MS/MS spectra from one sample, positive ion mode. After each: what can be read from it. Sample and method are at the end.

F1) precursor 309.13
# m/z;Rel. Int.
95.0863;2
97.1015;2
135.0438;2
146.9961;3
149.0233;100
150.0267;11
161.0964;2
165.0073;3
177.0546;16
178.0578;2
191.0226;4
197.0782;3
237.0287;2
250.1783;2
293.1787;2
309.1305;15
No annotation. Eluted at 1742 s.

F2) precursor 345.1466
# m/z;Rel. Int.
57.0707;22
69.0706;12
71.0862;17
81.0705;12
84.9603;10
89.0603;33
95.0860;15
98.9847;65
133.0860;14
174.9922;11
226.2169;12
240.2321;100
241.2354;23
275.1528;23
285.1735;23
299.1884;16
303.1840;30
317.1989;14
Fragments with one fitting formula: 95.0860 C7H11+, 89.0603 C4H9O2+, 81.0705 C6H9+, 71.0862 C5H11+, 69.0706 C5H9+, 57.0707 C4H9+. Eluted at 1744 s.

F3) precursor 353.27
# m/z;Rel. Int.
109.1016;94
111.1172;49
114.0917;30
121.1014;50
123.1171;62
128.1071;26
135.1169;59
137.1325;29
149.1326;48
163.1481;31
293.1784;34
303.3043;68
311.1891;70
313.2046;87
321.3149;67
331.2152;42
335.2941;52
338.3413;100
Fragments with one fitting formula: 149.1326 C11H17+, 137.1325 C10H17+, 135.1169 C10H15+, 123.1171 C9H15+, 121.1014 C9H13+, 114.0917 C6H12NO+, 111.1172 C8H15+, 109.1016 C8H13+. Eluted at 1746 s.

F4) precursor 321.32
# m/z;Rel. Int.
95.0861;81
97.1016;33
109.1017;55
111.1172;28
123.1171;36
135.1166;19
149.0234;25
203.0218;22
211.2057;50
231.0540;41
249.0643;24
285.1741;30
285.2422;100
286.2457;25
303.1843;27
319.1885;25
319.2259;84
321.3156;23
Fragments with one fitting formula: 111.1172 C8H15+, 109.1017 C8H13+, 97.1016 C7H13+, 95.0861 C7H11+. Eluted at 1747 s.

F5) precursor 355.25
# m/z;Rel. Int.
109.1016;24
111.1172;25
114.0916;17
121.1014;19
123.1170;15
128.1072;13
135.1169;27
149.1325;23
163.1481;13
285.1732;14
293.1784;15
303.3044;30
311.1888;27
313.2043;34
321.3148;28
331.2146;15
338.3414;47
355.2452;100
Fragments with one fitting formula: 149.1325 C11H17+, 135.1169 C10H15+, 128.1072 C7H14NO+, 123.1170 C9H15+, 121.1014 C9H13+, 114.0916 C6H12NO+, 111.1172 C8H15+, 109.1016 C8H13+. Eluted at 1748 s.

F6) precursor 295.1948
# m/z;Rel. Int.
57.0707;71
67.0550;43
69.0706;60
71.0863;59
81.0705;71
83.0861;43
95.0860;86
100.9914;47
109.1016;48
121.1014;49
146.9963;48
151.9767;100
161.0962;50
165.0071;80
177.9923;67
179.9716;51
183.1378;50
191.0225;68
Fragments with one fitting formula: 121.1014 C9H13+, 109.1016 C8H13+, 95.0860 C7H11+, 83.0861 C6H11+, 81.0705 C6H9+, 71.0863 C5H11+, 69.0706 C5H9+, 67.0550 C5H7+, 57.0707 C4H9+. Eluted at 1749 s.

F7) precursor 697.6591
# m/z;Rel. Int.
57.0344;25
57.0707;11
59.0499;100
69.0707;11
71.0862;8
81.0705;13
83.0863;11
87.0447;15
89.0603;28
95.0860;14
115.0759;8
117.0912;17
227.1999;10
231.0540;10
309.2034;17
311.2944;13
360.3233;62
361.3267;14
Fragments with one fitting formula: 117.0912 C6H13O2+, 115.0759 C6H11O2+, 95.0860 C7H11+, 89.0603 C4H9O2+, 87.0447 C4H7O2+, 83.0863 C6H11+, 81.0705 C6H9+, 71.0862 C5H11+, 69.0707 C5H9+, 59.0499 C3H7O+, 57.0707 C4H9+. Eluted at 1749 s.

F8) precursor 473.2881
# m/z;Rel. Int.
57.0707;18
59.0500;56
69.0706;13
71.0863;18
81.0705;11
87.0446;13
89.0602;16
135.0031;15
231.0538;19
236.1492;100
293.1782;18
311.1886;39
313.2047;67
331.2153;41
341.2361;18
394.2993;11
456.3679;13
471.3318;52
Fragments with one fitting formula: 89.0602 C4H9O2+, 87.0446 C4H7O2+, 81.0705 C6H9+, 71.0863 C5H11+, 69.0706 C5H9+, 59.0500 C3H7O+, 57.0707 C4H9+. Eluted at 1749 s.

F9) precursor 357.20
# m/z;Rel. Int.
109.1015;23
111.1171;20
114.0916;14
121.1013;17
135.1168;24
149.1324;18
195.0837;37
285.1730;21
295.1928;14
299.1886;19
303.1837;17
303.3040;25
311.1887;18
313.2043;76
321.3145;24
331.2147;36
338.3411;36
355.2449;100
Fragments with one fitting formula: 135.1168 C10H15+, 121.1013 C9H13+, 114.0916 C6H12NO+, 111.1171 C8H15+, 109.1015 C8H13+. Eluted at 1750 s.

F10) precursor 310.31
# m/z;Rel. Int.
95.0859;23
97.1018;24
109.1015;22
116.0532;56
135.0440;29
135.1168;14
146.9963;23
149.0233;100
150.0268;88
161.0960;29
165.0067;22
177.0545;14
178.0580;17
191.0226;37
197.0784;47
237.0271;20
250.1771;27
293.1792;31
Fragments with one fitting formula: 109.1015 C8H13+, 97.1018 C7H13+, 95.0859 C7H11+. Eluted at 1751 s.

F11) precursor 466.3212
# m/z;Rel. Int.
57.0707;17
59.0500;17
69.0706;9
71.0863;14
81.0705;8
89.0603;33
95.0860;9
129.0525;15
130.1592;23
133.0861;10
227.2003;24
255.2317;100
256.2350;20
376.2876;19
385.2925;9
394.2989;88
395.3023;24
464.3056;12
Fragments with one fitting formula: 133.0861 C6H13O3+, 130.1592 C8H20N+, 95.0860 C7H11+, 89.0603 C4H9O2+, 81.0705 C6H9+, 71.0863 C5H11+, 69.0706 C5H9+, 59.0500 C3H7O+. Eluted at 1751 s.

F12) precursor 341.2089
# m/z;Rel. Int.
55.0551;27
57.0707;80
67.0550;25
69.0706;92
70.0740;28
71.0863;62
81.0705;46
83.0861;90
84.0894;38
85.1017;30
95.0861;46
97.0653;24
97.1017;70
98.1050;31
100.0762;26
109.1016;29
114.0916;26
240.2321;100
Fragments with one fitting formula: 114.0916 C6H12NO+, 109.1016 C8H13+, 100.0762 C5H10NO+, 97.1017 C7H13+, 97.0653 C6H9O+, 95.0861 C7H11+, 85.1017 C6H13+, 83.0861 C6H11+, 81.0705 C6H9+, 71.0863 C5H11+, 69.0706 C5H9+, 67.0550 C5H7+, 57.0707 C4H9+. Eluted at 1751 s.

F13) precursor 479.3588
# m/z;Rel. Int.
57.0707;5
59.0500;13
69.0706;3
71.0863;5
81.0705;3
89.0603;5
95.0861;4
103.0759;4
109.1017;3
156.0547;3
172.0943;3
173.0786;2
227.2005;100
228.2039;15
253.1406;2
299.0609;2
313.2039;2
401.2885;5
Fragments with one fitting formula: 89.0603 C4H9O2+, 59.0500 C3H7O+, 57.0707 C4H9+. Eluted at 1751 s.

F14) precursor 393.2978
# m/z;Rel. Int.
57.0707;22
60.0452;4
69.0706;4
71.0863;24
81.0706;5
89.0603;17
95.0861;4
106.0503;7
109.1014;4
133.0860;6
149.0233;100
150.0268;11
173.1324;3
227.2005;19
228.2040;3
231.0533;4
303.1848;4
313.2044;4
Fragments with one fitting formula: 106.0503 C3H8NO3+, 89.0603 C4H9O2+, 71.0863 C5H11+, 57.0707 C4H9+. Eluted at 1751 s.

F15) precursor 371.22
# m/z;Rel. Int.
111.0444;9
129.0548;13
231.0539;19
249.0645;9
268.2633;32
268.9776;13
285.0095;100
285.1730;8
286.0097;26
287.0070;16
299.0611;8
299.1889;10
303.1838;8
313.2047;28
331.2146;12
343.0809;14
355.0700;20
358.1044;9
Fragments with one fitting formula: 129.0548 C6H9O3+, 111.0444 C6H7O2+. Eluted at 1752 s.

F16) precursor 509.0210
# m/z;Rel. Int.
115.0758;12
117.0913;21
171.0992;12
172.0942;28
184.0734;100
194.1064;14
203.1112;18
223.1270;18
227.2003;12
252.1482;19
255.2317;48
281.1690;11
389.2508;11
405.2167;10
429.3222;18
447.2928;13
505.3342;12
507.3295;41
Fragments with one fitting formula: 117.0913 C6H13O2+, 115.0758 C6H11O2+. Eluted at 1753 s.

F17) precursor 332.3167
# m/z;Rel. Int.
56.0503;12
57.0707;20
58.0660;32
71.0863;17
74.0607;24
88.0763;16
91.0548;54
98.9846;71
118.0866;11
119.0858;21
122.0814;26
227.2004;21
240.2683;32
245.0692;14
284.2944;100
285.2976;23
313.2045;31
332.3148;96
Fragments with one fitting formula: 122.0814 C4H12NO3+, 119.0858 C9H11+, 118.0866 C5H12NO2+, 91.0548 C7H7+, 88.0763 C4H10NO+, 74.0607 C3H8NO+, 71.0863 C5H11+, 58.0660 C3H8N+, 57.0707 C4H9+. Eluted at 1754 s.

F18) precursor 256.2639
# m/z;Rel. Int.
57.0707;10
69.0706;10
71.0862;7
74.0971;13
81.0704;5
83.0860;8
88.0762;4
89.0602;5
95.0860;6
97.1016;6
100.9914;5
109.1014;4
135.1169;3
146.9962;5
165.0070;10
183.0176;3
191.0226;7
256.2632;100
Fragments with one fitting formula: 97.1016 C7H13+, 88.0762 C4H10NO+, 83.0860 C6H11+, 74.0971 C4H12N+, 71.0862 C5H11+, 69.0706 C5H9+, 57.0707 C4H9+. Eluted at 1755 s.

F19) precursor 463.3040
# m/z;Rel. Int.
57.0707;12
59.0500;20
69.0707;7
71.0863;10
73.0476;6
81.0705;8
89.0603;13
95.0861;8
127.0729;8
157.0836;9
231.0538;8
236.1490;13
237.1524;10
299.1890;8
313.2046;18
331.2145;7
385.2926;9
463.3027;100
Fragments with one fitting formula: 95.0861 C7H11+, 89.0603 C4H9O2+, 81.0705 C6H9+, 71.0863 C5H11+, 69.0707 C5H9+, 59.0500 C3H7O+, 57.0707 C4H9+. Eluted at 1755 s.

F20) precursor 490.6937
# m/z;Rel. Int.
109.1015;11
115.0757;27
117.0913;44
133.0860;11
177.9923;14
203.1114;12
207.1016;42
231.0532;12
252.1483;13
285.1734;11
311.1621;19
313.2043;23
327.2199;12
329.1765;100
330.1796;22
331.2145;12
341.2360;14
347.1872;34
Fragments with one fitting formula: 117.0913 C6H13O2+, 115.0757 C6H11O2+, 109.1015 C8H13+. Eluted at 1756 s.

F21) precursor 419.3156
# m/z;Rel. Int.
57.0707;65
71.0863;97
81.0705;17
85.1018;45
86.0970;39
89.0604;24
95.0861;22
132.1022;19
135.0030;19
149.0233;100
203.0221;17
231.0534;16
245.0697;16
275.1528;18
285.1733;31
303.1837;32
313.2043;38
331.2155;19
Fragments with one fitting formula: 132.1022 C6H14NO2+, 95.0861 C7H11+, 89.0604 C4H9O2+, 86.0970 C5H12N+, 85.1018 C6H13+, 81.0705 C6H9+, 71.0863 C5H11+, 57.0707 C4H9+. Eluted at 1756 s.

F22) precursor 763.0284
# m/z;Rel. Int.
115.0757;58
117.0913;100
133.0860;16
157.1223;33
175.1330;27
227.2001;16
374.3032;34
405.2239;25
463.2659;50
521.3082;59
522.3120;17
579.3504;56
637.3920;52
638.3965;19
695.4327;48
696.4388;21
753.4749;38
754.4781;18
Fragments with one fitting formula: 117.0913 C6H13O2+, 115.0757 C6H11O2+. Eluted at 1757 s.

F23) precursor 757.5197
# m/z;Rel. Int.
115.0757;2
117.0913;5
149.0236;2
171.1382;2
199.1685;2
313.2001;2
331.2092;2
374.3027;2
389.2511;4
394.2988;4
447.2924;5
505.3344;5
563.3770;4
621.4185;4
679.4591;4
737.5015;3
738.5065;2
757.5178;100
Fragments with one fitting formula: 117.0913 C6H13O2+, 115.0757 C6H11O2+. Eluted at 1757 s.

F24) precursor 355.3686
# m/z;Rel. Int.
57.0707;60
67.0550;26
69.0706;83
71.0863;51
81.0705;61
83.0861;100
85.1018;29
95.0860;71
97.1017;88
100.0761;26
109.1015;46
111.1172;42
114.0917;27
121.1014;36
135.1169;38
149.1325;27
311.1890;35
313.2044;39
Fragments with one fitting formula: 149.1325 C11H17+, 135.1169 C10H15+, 121.1014 C9H13+, 114.0917 C6H12NO+, 111.1172 C8H15+, 109.1015 C8H13+, 100.0761 C5H10NO+, 97.1017 C7H13+, 95.0860 C7H11+, 85.1018 C6H13+, 83.0861 C6H11+, 81.0705 C6H9+, 71.0863 C5H11+, 69.0706 C5H9+, 67.0550 C5H7+, 57.0707 C4H9+. Eluted at 1758 s.

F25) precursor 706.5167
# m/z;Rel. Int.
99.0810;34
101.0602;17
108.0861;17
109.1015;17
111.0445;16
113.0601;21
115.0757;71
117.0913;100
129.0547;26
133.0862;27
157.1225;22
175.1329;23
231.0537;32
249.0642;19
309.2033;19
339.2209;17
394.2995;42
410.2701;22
Fragments with one fitting formula: 133.0862 C6H13O3+, 129.0547 C6H9O3+, 117.0913 C6H13O2+, 115.0757 C6H11O2+, 113.0601 C6H9O2+, 111.0445 C6H7O2+, 109.1015 C8H13+, 101.0602 C5H9O2+, 99.0810 C6H11O+. Eluted at 1758 s.

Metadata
Source: Theonella swinhoei
MS platform: Q Exactive
Preparation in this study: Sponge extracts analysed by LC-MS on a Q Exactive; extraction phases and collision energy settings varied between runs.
Study: Theonella swinhoei (white chemotype)
MassIVE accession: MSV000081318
